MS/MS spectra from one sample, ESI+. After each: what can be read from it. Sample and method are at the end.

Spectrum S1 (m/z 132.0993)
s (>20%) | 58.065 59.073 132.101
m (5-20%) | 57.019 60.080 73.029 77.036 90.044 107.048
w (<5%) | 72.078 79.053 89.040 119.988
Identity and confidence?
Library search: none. No formula scored well. Low-mass fragments fit 60.080 C3H10N+, 58.065 C3H8N+. Eluted at 4 s.

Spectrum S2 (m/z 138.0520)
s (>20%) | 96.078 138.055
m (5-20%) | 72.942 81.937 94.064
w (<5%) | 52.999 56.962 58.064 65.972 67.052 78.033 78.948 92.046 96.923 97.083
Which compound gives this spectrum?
Best ion formula, uncertain: C7H8NO2+. Eluted at 8 s.

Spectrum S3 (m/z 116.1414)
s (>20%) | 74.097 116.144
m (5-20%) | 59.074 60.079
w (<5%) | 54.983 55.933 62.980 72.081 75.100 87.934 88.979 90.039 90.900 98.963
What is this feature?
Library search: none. No formula scored well. Losses from the precursor: C4H8 to 60.079. Low-mass fragments fit 60.079 C3H10N+. Eluted at 24 s.

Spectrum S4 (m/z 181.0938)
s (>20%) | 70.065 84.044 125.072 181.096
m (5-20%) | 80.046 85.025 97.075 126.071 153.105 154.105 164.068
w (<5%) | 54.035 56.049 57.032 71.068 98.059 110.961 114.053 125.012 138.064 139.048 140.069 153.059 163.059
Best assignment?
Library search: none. Ranked ion formulas (unconfirmed): C7H14N2NaO2+ 0.12. Low-mass fragments fit 84.044 C4H6NO+, 70.065 C4H8N+. Eluted at 25 s.

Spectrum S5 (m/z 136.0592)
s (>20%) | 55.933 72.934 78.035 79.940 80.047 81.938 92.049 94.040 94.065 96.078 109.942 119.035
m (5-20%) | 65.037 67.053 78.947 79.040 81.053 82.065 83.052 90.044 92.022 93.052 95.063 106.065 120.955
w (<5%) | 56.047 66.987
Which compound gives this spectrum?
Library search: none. No formula scored well. Low-mass fragments fit 82.065 C5H8N+. Eluted at 29 s.

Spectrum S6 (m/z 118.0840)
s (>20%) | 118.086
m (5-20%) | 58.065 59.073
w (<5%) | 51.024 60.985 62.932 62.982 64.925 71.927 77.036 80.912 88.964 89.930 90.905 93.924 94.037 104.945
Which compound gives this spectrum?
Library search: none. No formula scored well. Eluted at 29 s.

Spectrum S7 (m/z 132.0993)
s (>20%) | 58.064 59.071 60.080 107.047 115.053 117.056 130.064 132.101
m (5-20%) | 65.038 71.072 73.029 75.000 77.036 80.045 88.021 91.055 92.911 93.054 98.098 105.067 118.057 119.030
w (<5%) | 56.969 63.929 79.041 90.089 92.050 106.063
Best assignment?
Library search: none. No formula scored well. Low-mass fragments fit 60.080 C3H10N+, 58.064 C3H8N+. Eluted at 31 s.

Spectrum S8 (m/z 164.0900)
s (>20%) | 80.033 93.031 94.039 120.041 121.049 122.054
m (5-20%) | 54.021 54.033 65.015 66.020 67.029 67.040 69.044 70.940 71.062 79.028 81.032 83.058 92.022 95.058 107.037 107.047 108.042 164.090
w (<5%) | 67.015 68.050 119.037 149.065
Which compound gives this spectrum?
Best ion formula, uncertain: C6H14NO4+. May be an in-source fragment. Some main peaks are unassigned, so the spectrum may be mixed. Eluted at 31 s.

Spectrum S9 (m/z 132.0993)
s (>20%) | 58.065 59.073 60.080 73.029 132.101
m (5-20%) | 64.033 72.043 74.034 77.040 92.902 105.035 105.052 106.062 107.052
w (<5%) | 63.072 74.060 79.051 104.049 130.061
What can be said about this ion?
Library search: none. No formula scored well. Low-mass fragments fit 72.043 C3H6NO+, 60.080 C3H10N+, 58.065 C3H8N+. Eluted at 52 s.

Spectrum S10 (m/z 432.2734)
s (>20%) | 415.252 [C18H39O10+ (NH3 lost)] 416.256 432.279 [C18H42NO10+ precursor]
m (5-20%) | 89.060 [C4H9O2+ (piece *CCOCCO)] 133.086 [C6H13O3+ (piece *CCOCCOCCO)] 177.109
w (<5%) | 90.062 175.090 309.185 310.186 371.230 397.245 417.253
Annotation?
Likely Nonaethylene glycol, OCCOCCOCCOCCOCCOCCOCCOCCOCCO (C18H38O10, [M+NH4]+). Class: Organooxygen compounds. Eluted at 61 s.
Structure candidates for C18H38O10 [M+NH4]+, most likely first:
- Nonaethylene glycol, OCCOCCOCCOCCOCCOCCOCCOCCOCCO: 0.86
- other: 0.14

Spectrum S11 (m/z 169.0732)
s (>20%) | 115.054 [C9H7+ (C2H2N2 lost)]
m (5-20%) | 116.058 141.057 169.076 [C11H9N2+ precursor]
w (<5%) | 63.023 89.036 114.047 140.047 142.059 167.062
What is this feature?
[M+H]+ of C11H8N2; best candidate, uncertain: Norharman, c1ccc2c(c1)[nH]c1cnccc12. Class: Indoles and derivatives. Eluted at 65 s.
Structure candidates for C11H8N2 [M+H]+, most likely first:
- Norharman, c1ccc2c(c1)[nH]c1cnccc12: 0.59
- 5-Carboline, c1ccc2c(c1)[nH]c1ccncc12: 0.05
- other: 0.36

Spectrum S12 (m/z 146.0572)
s (>20%) | 51.022 65.038 [C5H5+ (C2H4NNaO lost)] 77.038 [C6H5+ (CH4NNaO lost)] 91.054 [C7H7+ (H2NNaO lost)]
m (5-20%) | 52.028 76.026 78.042 92.046 [C4H7NNa+ (C3H2O lost)] 101.043 104.048 [C7H6N+ (H3NaO lost)] 105.056 117.056 128.053 146.057 [C7H9NNaO+ precursor]
w (<5%) | 53.002 57.056 58.068 75.025 90.044 102.033 118.063
Best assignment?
Likely formula C7H9NO ([M+Na]+, ion C7H9NNaO+). This scan alone may not settle the call. Eluted at 65 s.
Structure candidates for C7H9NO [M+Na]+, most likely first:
- 2-Acetyl-1-methylpyrrole, CC(=O)c1cccn1C: 0.07
- o-Anisidine, COc1ccccc1N: 0.04
- 4-Ethyl-1H-pyrrole-2-carbaldehyde, CCc1c[nH]c(C=O)c1: 0.03
- other: 0.86

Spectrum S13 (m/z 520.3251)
s (>20%) | 89.060 [C4H9O2+ (piece *CCOCCO)] 90.063 133.087 [C6H13O3+ (piece *CCOCCOCCO)] 140.064 155.024 177.110 [C8H17O4+ (piece *CCOCCOCCOCCO)] 265.161 [C12H25O6+ (piece *CCOCCOCCOCCOCCOCCO)] 299.045 415.246 503.304 [C22H47O12+ (NH3 lost)]
m (5-20%) | 161.114 223.969 295.129 398.239 461.276 468.891 504.329
w (<5%) | 177.868
Which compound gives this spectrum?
Likely undecaethylene glycol, OCCOCCOCCOCCOCCOCCOCCOCCOCCOCCOCCO (C22H46O12, [M+NH4]+). Class: Organooxygen compounds. This scan alone may not settle the call. Eluted at 67 s.
Structure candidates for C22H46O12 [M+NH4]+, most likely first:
- undecaethylene glycol, OCCOCCOCCOCCOCCOCCOCCOCCOCCOCCOCCO: 0.85
- other: 0.15

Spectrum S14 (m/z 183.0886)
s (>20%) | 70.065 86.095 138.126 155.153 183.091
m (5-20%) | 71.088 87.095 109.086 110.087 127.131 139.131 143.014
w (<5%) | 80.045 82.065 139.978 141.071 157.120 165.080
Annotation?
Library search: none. No formula scored well. Low-mass fragments fit 86.095 C5H12N+, 70.065 C4H8N+. Eluted at 70 s.

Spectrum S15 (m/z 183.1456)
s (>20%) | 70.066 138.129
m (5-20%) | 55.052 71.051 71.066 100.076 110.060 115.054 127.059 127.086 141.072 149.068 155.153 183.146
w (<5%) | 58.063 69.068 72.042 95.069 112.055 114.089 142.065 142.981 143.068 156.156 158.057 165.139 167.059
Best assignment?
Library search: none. No formula scored well. Eluted at 73 s.

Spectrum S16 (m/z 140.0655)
s (>20%) | 140.068 [C5H11NNaO2+ precursor]
m (5-20%) | 96.079 [C4H11NNa+ (CO2 lost)]
w (<5%) | 55.055 [C4H7+ (CH4NNaO2 lost)] 72.935 80.049 [C5H6N+ (H5NaO2 lost)] 80.994 [C2H2NaO2+ (C3H9N lost)] 81.051 82.996 85.075 87.977 97.082 114.955
What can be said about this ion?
Best ion formula, uncertain: C5H11NNaO2+. Eluted at 76 s.

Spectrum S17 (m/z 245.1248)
s (>20%) | 70.065 [C4H8N+ (C10H9NO2 lost)] 103.054 [C8H7+ (C6H10N2O2 lost)]
m (5-20%) | 57.021 57.034 [C3H5O+ (C11H12N2O lost)] 71.066 94.071 98.062 120.082 126.038 137.071 [C7H9N2O+ (C7H8O lost)] 140.052 153.064 [C7H9N2O2+ (C7H8 lost)] 154.071 157.087 160.085 170.897 218.033
w (<5%) | 53.023 86.034 97.076 [C5H9N2+ (C9H8O2 lost)] 104.055 121.079 130.925 148.061 166.067 175.892 185.922 199.118
Identity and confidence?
Likely formula C14H16N2O2 ([M+H]+, ion C14H17N2O2+). This scan alone may not settle the call. Eluted at 78 s.
Structure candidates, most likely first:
- cyclo(L-Phe-D-Pro), O=C1NC(Cc2ccccc2)C(=O)N2CCCC12 as [M+H]+: 0.24
- Prolylyphenylalanine, O=C(O)C(Cc1ccccc1)NC(=O)C1CCCN1 as [M+H-H2O]+: 0.04
- other: 0.72

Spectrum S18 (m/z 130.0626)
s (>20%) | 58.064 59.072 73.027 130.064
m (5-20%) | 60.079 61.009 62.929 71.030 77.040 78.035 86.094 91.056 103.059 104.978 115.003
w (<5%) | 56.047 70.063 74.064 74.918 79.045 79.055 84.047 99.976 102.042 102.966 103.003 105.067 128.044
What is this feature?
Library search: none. No formula scored well. Low-mass fragments fit 73.027 C3H5O2+. Eluted at 80 s.

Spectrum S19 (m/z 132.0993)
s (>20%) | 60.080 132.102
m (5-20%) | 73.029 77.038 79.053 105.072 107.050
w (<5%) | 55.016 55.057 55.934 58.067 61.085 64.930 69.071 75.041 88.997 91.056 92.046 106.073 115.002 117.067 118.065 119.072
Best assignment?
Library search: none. No formula scored well. Low-mass fragments fit 60.080 C3H10N+. Eluted at 85 s.

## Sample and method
Sample origin: Antarctic bacteria
Acquired on: Agilent QTOF
Study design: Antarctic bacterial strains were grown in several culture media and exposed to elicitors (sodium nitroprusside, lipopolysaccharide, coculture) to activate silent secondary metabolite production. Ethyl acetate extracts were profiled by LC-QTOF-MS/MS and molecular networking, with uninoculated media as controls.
Medium: SCA
Treatment: sodium nitroprusside (SNP)
Study: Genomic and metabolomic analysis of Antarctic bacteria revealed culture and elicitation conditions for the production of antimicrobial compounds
Tags: Metabolome, Antarctic, Bacteria
MassIVE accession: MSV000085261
